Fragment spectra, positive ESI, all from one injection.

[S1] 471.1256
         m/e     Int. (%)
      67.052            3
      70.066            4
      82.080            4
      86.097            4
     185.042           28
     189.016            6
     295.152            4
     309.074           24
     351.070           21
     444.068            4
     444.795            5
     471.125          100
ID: Losses from the precursor: C6H10O5 to 309.074. Low-mass fragments fit 70.066 C4H8N+. Often a marker: 70.066 (proline immonium); isomers are possible. Retention 3.3 min.

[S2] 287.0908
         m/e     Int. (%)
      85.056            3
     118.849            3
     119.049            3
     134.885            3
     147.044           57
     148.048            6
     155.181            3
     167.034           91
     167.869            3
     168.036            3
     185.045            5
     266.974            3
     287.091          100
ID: [M+H]+ of C16H14O5, probably Sakuranetin, COc1cc(O)c2c(c1)OC(c1ccc(O)cc1)CC2=O. Class: Flavonoids. (p = 0.74). Retention 3.3 min.
Candidates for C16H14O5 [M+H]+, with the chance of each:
Sakuranetin, COc1cc(O)c2c(c1)OC(c1ccc(O)cc1)CC2=O 0.74
other 0.26
Peaks:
147.044 C9H7O2+
167.034 C8H7O4+
185.045 C8H9O5+
287.091 precursor

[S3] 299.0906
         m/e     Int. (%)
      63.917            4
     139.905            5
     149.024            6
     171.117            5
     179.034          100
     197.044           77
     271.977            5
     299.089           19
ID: Best ion formula, uncertain: C17H15O5+. (p = 0.51). Retention 5.6 min.
Peaks:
179.034 C9H7O4+
197.044 C9H9O5+
299.089 precursor

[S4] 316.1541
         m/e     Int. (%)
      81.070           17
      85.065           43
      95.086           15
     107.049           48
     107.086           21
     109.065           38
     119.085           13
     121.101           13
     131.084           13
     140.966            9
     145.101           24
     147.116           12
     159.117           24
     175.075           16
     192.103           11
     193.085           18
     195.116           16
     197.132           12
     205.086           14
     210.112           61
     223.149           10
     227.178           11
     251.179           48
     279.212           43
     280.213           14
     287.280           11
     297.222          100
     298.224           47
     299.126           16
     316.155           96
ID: Ion C18H22NO4+, likely [M+H]+ of C18H21NO4; structure open. (p = 0.76). Retention 3.3 min.
Peaks:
81.070 C6H9+
85.065 C5H9O+
95.086 C7H11+
107.049 C7H7O+
107.086 C8H11+
109.065 C7H9O+
119.085 C9H11+
121.101 C9H13+
145.101 C11H13+
147.116 C11H15+
159.117 C12H15+
175.075 C11H11O2+
193.085 C11H13O3+
195.116 C15H15+
197.132 C15H17+
205.086 C12H13O3+
210.112 C11H16NO3+
223.149 C17H19+ (loss of CH3NO4)
316.155 precursor

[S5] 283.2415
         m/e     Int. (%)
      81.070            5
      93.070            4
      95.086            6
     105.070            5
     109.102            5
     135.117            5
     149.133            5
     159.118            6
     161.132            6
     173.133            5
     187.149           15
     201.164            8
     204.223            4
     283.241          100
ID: Ion formula C21H31+; adduct and structure open. (p = 0.97). Retention 5.1 min.
Candidates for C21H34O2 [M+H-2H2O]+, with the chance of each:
C=CC1CCC2C3C(O)CC4CC(O)CCC4(C)C3CCC12C 0.23
3alpha-hydroxy-5alpha-pregnan-20-one, CC(=O)C1CCC2C3CCC4CC(O)CCC4(C)C3CCC12C 0.16
C=CC1CCC2C3CCC4CC(O)CCC4(C)C3CC(O)C12C 0.09
other 0.52
Peaks:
81.070 C6H9+
93.070 C7H9+
95.086 C7H11+
105.070 C8H9+
109.102 C8H13+
135.117 C10H15+
149.133 C11H17+
159.118 C12H15+
161.132 C12H17+
173.133 C13H17+
201.164 C15H21+ (loss of C6H10)
283.241 precursor

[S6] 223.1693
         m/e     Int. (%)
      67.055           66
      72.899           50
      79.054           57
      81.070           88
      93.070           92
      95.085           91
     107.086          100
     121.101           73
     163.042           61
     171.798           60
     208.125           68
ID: Ion C14H23O2+, likely [M+H]+ of C14H22O2; structure open. (p = 0.77). Retention 3.3 min.
Candidates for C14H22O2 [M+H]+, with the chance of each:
Rishitin, C=C(C)C1CCC2=C(C1)C(C)C(O)C(O)C2 0.28
C=C(C)C(=O)OC1CC2CCC1(C)C2(C)C 0.08
(8,10-dimethylspiro[4.5]dec-8-en-4-yl) acetate, CC(=O)OC1CCCC12CCC(C)=CC2C 0.04
other 0.60
Peaks:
67.055 C5H7+
79.054 C6H7+
81.070 C6H9+
93.070 C7H9+
95.085 C7H11+
107.086 C8H11+
121.101 C9H13+

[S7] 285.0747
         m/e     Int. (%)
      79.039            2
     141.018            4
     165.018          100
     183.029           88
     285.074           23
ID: Ion C16H13O5+, likely [M+H]+ of C16H12O5; structure open. (p = 0.73). Retention 5.2 min.
Peaks:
141.018 C6H5O4+
165.018 C8H5O4+
183.029 C8H7O5+
285.074 precursor

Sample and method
Species: Rattus norvegicus
Acquired on: Q Exactive
Preparation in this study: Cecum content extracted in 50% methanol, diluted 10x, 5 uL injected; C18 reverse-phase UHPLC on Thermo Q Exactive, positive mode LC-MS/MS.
Sample: material: cecum; method: C18 reverse phase, positive mode, Q Exactive; setting: site MI; extract: 50% MeOH
Data set: CMI - SEED - Cecum Metabolomics
